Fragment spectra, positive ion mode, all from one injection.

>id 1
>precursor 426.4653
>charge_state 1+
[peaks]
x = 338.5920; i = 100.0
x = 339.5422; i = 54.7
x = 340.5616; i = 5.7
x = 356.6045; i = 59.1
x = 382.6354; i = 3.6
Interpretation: The ion is C28H60NO+. This scan alone may not settle the call. Much of the strong signal is not assigned to this ion. Elutes at 68.5 min.

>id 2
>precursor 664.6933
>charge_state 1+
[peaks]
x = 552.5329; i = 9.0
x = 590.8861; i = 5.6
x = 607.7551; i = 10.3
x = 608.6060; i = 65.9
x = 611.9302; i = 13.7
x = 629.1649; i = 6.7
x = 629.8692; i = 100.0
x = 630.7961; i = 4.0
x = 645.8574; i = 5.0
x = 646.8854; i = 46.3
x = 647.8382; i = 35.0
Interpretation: Ion formula probably C44H90NO2+. This scan alone may not settle the call. Much of the strong signal is not assigned to this ion. Elutes at 68.3 min.

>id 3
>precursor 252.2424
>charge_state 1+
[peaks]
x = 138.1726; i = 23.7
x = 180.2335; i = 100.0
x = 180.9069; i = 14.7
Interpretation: The ion is C15H30N3+. This scan alone may not settle the call. Much of the strong signal is not assigned to this ion. Elutes at 68.6 min.

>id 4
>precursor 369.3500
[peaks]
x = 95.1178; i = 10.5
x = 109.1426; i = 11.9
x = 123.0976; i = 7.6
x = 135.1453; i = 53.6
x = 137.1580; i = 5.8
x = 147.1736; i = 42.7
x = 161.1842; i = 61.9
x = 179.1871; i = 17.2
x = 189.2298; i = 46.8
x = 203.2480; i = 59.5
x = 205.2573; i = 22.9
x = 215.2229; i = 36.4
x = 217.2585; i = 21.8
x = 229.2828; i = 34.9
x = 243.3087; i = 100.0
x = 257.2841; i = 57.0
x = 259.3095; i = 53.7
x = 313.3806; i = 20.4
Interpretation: The ion is C27H45+. This scan alone may not settle the call. Much of the strong signal is not assigned to this ion. Elutes at 68.2 min.

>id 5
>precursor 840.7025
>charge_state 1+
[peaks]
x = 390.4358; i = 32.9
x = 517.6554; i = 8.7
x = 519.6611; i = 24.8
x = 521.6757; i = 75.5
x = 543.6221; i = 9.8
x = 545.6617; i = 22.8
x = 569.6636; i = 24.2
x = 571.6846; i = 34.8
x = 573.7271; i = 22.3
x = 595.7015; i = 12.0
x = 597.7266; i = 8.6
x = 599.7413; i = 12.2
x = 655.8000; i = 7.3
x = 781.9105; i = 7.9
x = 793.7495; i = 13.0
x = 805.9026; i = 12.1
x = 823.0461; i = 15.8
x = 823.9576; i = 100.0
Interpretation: Ion formula probably C53H94NO6+. This scan alone may not settle the call. Elutes at 68.3 min.

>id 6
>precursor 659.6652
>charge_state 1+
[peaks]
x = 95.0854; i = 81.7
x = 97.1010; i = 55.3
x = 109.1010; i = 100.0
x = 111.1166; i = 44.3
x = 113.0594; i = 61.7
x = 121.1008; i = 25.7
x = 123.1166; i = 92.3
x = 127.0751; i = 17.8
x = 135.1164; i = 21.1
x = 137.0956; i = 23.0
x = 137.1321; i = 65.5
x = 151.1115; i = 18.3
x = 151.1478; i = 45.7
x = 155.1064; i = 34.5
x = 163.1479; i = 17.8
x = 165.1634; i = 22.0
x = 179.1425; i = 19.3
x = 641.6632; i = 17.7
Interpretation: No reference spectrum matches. Formula candidates: C45H87O2+ (96% of fragment height). If C45H87O2+: peaks explained: 179.1425 C12H19O+, 165.1634 C12H21+, 163.1479 C12H19+, 155.1064 C9H15O2+, 151.1478 C11H19+, 151.1115 C10H15O+, 137.1321 C10H17+, 137.0956 C9H13O+, 135.1164 C10H15+, 127.0751 C7H11O2+, 123.1166 C9H15+, 121.1008 C9H13+, 113.0594 C6H9O2+, 111.1166 C8H15+, 109.1010 C8H13+, 97.1010 C7H13+, 95.0854 C7H11+. Elutes at 68.0 min.

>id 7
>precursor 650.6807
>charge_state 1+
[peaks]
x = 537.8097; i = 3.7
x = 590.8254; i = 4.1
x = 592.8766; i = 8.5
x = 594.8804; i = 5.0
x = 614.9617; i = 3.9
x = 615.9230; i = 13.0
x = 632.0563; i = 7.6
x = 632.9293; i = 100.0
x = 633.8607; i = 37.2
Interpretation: Ion formula probably C43H88NO2+. This scan alone may not settle the call. Elutes at 68.4 min.

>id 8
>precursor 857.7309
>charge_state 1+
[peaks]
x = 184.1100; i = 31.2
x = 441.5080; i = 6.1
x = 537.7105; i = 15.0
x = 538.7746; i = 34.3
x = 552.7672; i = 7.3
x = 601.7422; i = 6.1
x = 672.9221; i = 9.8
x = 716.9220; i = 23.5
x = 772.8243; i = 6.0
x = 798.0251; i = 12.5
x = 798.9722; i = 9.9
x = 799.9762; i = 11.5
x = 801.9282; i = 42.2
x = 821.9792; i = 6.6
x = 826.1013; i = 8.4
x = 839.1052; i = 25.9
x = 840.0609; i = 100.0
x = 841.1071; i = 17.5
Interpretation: Ion formula probably C53H97N2O6+. Another ion of the same compound would help confirm this. Elutes at 68.5 min.

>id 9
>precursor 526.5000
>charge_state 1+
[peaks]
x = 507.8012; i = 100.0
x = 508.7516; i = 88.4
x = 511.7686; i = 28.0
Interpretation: Reads as inorganic or metal-containing ion. Elutes at 68.2 min.

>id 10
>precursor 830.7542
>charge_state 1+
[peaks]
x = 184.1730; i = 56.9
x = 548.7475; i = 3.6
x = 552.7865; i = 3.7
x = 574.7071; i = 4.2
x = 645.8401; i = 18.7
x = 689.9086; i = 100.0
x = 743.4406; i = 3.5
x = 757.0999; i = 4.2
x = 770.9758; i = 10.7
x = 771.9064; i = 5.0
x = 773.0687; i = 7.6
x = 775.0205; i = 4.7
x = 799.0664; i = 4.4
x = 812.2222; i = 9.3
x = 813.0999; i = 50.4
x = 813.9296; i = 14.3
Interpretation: Ion formula probably C53H100NO5+. This scan alone may not settle the call. Much of the strong signal is not assigned to this ion. Elutes at 68.1 min.

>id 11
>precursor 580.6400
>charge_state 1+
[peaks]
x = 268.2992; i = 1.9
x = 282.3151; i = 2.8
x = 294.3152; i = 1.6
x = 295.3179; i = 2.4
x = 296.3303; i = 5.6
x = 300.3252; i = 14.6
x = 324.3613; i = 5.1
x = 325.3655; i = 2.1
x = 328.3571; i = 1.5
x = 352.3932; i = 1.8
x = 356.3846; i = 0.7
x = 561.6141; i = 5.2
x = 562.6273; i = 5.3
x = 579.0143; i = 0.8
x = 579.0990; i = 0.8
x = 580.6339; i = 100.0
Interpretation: Ion C39H82NO+, likely [M+H]+ of C39H81NO; structure open. Elutes at 68.5 min.
Peak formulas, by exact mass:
- 268.2992 C18H38N+
- 282.3151 C19H40N+
- 294.3152 C20H40N+
- 296.3303 C20H42N+
- 300.3252 C19H42NO+
- 324.3613 C22H46N+
- 328.3571 C21H46NO+
- 352.3932 C24H50N+
- 562.6273 C39H80N+ (H2O lost)
- 580.6339 precursor

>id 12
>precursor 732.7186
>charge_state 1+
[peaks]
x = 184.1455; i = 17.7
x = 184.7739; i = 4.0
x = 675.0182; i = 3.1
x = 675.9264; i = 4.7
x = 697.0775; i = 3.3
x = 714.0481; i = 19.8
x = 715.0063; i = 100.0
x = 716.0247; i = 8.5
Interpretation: Ion formula probably C48H94NO3+. Another ion of the same compound would help confirm this. Elutes at 68.6 min.

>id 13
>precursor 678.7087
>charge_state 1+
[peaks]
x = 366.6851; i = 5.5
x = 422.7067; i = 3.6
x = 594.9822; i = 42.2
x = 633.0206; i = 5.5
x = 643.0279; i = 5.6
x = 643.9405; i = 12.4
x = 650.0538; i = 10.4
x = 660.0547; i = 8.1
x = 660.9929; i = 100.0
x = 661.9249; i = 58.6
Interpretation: Reads as inorganic or metal-containing ion. This scan alone may not settle the call. Elutes at 68.4 min.

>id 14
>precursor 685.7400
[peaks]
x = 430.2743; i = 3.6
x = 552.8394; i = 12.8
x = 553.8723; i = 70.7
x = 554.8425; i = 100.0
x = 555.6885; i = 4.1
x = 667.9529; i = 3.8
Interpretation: Reads as inorganic or metal-containing ion. This scan alone may not settle the call. Elutes at 67.9 min.

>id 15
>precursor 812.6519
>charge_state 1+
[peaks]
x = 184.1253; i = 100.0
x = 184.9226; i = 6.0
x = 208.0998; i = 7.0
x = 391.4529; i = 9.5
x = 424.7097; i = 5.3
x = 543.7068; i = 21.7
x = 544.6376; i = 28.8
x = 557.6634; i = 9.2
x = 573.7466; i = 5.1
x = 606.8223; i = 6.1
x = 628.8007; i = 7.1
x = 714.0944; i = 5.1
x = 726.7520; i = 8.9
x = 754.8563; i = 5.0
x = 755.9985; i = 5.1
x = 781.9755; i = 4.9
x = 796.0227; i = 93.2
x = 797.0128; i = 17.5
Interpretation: Ion formula probably C47H91NO7P+. This scan alone may not settle the call. Elutes at 67.9 min.

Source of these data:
Species: Homo sapiens
Acquired on: LTQ Orbitrap Velos
Preparation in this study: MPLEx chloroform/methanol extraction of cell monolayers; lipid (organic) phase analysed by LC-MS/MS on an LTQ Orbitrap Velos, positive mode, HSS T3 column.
Treatment: icMERS-CoV infection
Time: 36 h
Method: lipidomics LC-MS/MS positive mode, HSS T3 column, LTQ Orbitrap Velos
Material: primary human airway epithelial cells
Title: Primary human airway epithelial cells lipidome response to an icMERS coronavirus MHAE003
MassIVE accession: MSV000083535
